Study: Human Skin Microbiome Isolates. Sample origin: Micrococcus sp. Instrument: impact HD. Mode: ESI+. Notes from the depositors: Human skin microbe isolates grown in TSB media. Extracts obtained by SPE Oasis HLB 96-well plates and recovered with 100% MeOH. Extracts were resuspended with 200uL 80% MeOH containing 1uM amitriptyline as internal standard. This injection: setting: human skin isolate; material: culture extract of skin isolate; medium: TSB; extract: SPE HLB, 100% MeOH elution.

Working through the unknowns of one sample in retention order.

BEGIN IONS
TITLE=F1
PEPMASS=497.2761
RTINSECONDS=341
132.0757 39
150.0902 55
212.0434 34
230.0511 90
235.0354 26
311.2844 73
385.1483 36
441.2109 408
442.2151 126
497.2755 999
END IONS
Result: Tentative composition C26H34N8NaO+. This scan alone may not settle the call. (p = 0.78).
Fragment ions: 497.2755 precursor | 441.2109 C22H26N8NaO+ | 385.1483 C18H18N8NaO+ | 150.0902 C7H10N4+•

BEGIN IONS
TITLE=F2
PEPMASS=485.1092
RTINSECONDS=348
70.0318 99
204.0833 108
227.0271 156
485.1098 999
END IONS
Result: Likely siloxane background ion. This scan alone may not settle the call. (p = 0.93)

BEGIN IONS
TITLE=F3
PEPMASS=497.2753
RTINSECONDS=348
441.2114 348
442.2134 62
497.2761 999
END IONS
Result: Tentative composition C27H37N4O5+. This scan alone may not settle the call.
